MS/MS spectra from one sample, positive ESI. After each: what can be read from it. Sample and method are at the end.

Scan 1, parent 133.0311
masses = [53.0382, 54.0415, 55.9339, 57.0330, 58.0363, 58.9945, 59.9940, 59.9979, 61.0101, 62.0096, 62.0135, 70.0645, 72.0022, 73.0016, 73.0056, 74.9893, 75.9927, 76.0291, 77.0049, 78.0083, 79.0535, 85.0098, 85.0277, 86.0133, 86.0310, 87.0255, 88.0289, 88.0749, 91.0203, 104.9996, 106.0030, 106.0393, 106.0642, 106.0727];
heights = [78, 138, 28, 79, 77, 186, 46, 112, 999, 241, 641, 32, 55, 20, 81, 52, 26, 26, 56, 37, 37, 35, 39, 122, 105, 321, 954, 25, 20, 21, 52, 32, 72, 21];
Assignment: Tentative composition C5H9O2S+. Much of the strong signal is not assigned to this ion. RT 113 s.

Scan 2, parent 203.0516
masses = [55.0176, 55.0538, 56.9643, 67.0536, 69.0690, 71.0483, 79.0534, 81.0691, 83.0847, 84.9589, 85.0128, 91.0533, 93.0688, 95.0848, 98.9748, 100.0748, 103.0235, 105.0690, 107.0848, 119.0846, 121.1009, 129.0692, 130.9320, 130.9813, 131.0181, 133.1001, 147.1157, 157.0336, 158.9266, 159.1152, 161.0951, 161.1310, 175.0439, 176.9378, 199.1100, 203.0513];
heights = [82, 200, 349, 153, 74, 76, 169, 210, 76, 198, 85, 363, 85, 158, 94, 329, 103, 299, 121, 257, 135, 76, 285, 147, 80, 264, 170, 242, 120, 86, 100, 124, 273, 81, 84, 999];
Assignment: Tentative composition C6H12NaO6+. A better scan would help confirm this. Much of the strong signal is not assigned to this ion. RT 114 s.

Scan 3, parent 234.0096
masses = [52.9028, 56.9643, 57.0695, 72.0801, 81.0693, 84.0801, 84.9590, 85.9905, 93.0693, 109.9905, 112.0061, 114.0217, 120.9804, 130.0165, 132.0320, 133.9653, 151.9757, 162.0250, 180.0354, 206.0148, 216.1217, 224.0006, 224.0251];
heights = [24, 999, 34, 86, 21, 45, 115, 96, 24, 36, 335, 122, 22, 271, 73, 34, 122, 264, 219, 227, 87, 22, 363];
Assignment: Reads as calcium adduct ion (CaC6H12NO4S+). (p = 0.81). RT 114 s.

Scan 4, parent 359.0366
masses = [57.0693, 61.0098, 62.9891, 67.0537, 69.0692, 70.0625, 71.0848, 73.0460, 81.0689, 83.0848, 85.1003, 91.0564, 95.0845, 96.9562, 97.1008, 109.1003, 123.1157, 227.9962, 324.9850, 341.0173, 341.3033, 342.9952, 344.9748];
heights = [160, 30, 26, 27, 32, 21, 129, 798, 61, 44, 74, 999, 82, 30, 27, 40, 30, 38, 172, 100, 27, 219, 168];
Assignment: By mass alone: 95.0845 C7H11+, 85.1003 C6H13+, 81.0689 C6H9+, 71.0848 C5H11+, 57.0693 C4H9+. No confident formula. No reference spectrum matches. RT 114 s.

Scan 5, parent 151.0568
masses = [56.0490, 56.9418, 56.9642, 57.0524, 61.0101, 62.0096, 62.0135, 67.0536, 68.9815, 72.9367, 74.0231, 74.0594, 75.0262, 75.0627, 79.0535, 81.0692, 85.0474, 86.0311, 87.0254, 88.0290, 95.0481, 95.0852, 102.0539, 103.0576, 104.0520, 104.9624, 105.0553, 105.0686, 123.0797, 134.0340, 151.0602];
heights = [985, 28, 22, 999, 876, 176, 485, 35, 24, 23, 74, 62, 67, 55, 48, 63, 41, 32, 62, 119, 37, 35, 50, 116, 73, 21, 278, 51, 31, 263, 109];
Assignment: By mass alone: 105.0686 C8H9+, 74.0594 C3H8NO+, 74.0231 C2H4NO2+, 56.0490 C3H6N+. No confident formula. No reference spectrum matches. RT 114 s.

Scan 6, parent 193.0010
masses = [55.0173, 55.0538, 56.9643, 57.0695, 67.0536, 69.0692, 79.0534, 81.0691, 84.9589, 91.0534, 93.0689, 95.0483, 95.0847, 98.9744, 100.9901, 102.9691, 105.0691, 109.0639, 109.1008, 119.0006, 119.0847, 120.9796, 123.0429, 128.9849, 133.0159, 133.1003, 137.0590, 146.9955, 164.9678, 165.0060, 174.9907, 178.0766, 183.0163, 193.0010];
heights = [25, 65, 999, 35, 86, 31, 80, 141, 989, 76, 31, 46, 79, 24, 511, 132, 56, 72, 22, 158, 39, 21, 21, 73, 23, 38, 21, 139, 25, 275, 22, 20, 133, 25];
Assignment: Reads as calcium adduct ion (CaC4H9O6+). (p = 0.77). RT 114 s.

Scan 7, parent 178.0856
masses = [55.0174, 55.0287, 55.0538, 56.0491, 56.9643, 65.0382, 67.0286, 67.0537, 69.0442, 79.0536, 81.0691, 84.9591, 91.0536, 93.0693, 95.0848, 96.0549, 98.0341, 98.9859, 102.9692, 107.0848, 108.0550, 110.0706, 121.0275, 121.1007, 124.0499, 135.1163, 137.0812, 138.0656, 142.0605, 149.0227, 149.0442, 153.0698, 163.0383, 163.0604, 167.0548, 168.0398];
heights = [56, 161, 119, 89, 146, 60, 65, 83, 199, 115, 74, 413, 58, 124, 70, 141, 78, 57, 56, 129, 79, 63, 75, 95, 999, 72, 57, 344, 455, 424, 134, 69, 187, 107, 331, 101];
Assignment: The ion is C10H12NO2+. A better scan would help confirm this. Much of the strong signal is not assigned to this ion. RT 115 s.

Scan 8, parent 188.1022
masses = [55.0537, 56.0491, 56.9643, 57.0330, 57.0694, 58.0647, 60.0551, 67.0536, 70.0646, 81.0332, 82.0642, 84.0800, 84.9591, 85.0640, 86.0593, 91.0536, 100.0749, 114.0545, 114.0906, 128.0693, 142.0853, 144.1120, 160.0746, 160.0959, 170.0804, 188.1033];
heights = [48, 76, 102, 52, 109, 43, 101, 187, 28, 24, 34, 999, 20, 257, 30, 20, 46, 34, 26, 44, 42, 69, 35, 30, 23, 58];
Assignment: Likely formula C7H13N3O3 ([M+H]+, ion C7H14N3O3+). (p = 0.83). RT 116 s.
Peaks:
  188.1033: precursor
  144.1120: C6H14N3O+ (CO2 lost)
  128.0693: C6H10NO2+ (CH4N2O lost)
  100.0749: C5H10NO+ (C2H4N2O2 lost)
  85.0640: C5H9O+
  84.0800: C5H10N+
  67.0536: C5H7+
  58.0647: C3H8N+
  57.0694: C4H9+
  57.0330: C3H5O+
  56.0491: C3H6N+
  55.0537: C4H7+
Candidates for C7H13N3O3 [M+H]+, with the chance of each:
  6-(diaminomethylideneamino)-2-oxohexanoic acid, NC(N)=NCCCCC(=O)C(=O)O, p=37%
  5-guanidino-3-methyl-2-oxopentanoic acid, CC(CCNC(=N)N)C(=O)C(=O)O, p=10%
  not listed, p=53%

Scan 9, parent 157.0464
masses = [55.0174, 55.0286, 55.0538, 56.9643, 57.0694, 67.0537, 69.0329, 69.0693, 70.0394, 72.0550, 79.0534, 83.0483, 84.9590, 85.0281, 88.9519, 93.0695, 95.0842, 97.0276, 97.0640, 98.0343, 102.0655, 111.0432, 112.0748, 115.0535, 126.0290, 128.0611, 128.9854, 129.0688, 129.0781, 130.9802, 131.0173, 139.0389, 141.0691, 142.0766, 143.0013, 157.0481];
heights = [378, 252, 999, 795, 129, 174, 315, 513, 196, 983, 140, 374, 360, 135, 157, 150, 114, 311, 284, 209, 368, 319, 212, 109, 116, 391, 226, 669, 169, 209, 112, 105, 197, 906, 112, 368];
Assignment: Likely formula C7H8O4 ([M+H]+, ion C7H9O4+). RT 116 s.

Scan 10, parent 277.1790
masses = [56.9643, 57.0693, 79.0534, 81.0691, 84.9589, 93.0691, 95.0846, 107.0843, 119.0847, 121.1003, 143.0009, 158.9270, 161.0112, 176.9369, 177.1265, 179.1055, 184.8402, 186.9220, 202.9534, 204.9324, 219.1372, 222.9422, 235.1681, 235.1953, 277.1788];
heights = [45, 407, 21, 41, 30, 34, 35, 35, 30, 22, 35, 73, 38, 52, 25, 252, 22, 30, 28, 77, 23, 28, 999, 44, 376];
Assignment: Likely formula C17H24O3 ([M+H]+, ion C17H25O3+). (p = 0.79). RT 116 s.
Peaks:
  277.1788: precursor
  235.1681: C15H23O2+ (C2H2O lost)
  179.1055: C11H15O2+ (C6H10O lost)
  81.0691: C6H9+
  57.0693: C4H9+
Candidates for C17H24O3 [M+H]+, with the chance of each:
  (2,6-ditert-butyl-4-formylphenyl) acetate, CC(=O)Oc1c(C(C)(C)C)cc(C=O)cc1C(C)(C)C, p=28%
  (2,4-ditert-butyl-6-formylphenyl) acetate, CC(=O)Oc1c(C=O)cc(C(C)(C)C)cc1C(C)(C)C, p=5%
  (3,6-ditert-butyl-2-formylphenyl) acetate, CC(=O)Oc1c(C(C)(C)C)ccc(C(C)(C)C)c1C=O, p=3%
  CC(=O)OC=C1C=C(C(C)(C)C)C(=O)C(C(C)(C)C)=C1, p=3%
  not listed, p=61%

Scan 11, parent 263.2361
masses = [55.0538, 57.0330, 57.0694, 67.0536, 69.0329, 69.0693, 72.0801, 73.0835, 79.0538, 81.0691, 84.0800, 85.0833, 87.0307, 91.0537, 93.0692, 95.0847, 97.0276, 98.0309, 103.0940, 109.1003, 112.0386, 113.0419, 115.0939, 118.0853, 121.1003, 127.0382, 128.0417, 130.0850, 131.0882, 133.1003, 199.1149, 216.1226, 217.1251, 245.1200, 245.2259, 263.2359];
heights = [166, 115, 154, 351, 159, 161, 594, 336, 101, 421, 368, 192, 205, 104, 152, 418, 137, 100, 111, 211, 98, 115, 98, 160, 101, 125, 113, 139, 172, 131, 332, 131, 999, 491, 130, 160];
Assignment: Precursor loses H2O to 245.2259. By mass alone: 133.1003 C10H13+, 121.1003 C9H13+, 109.1003 C8H13+, 95.0847 C7H11+, 93.0692 C7H9+, 91.0537 C7H7+, 81.0691 C6H9+, 79.0538 C6H7+, 69.0693 C5H9+, 69.0329 C4H5O+, 67.0536 C5H7+, 57.0694 C4H9+, 57.0330 C3H5O+, 55.0538 C4H7+. No confident formula. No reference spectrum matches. RT 116 s.

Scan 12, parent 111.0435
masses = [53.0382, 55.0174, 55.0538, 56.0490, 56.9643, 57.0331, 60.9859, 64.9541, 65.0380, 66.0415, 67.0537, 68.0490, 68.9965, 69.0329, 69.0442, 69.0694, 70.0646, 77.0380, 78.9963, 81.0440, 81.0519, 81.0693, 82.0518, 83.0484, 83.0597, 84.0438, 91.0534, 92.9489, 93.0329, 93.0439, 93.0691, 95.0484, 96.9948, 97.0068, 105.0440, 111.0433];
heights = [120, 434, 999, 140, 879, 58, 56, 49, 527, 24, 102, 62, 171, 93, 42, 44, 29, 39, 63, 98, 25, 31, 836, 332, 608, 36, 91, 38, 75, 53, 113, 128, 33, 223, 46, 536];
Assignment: Likely formula C6H6O2 ([M+H]+, ion C6H7O2+). RT 117 s.

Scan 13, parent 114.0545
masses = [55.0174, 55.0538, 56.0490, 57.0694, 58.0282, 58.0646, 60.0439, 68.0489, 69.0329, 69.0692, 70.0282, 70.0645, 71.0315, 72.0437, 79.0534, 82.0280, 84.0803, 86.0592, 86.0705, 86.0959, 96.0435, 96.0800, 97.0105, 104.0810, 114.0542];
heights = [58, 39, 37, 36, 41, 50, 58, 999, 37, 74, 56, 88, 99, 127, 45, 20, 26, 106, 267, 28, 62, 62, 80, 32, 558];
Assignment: Likely formula C5H7NO2 ([M+H]+, ion C5H8NO2+). (p = 0.86). RT 118 s.
Peaks:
  114.0542: precursor
  96.0435: C5H6NO+ (H2O lost)
  86.0592: C4H8NO+ (CO lost)
  72.0437: C3H6NO+ (C2H2O lost)
  70.0645: C4H8N+ (CO2 lost)
  70.0282: C3H4NO+ (C2H4O lost)
  68.0489: C4H6N+ (CH2O2 lost)
  60.0439: C2H6NO+ (C3H2O lost)
  58.0646: C3H8N+ (C2O2 lost)
  58.0282: C2H4NO+ (C3H4O lost)
  55.0174: C3H3O+ (C2H5NO lost)

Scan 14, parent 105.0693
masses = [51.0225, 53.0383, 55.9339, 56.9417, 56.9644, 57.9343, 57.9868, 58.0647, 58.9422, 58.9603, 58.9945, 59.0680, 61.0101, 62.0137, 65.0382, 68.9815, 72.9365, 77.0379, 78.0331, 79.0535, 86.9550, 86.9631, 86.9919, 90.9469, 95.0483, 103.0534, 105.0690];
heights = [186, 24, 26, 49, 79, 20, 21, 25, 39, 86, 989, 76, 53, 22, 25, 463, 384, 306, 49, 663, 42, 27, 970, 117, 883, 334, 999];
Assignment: Tentative composition C8H9+. RT 118 s.

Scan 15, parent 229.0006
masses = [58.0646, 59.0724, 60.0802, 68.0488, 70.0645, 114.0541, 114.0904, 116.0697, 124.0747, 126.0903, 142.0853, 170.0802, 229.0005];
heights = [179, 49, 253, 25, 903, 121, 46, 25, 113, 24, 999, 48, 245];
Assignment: No confident formula. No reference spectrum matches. RT 118 s.

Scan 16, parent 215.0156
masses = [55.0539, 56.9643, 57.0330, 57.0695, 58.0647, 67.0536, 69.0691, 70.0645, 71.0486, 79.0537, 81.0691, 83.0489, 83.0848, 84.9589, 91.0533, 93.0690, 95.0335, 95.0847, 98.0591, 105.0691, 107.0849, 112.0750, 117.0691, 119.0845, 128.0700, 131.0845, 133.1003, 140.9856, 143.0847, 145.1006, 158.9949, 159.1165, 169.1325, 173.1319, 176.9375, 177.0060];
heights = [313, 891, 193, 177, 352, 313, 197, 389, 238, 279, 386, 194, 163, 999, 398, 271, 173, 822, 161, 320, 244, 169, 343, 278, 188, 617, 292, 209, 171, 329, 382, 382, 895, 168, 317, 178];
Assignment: By mass alone: 57.0330 C3H5O+. No confident formula. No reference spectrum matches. RT 119 s.

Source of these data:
Organism or sample type: Homo sapiens
Mass spectrometer: Orbitrap Fusion Lumos
Preparation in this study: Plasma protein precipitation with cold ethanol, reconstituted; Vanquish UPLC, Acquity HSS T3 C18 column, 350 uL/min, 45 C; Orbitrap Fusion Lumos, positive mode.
Sample metadata: material: plasma (NIST RM 8231 suite); extract: cold ethanol protein precipitation; group: suite 2 material A; method: C18 HSS T3, positive mode
Project: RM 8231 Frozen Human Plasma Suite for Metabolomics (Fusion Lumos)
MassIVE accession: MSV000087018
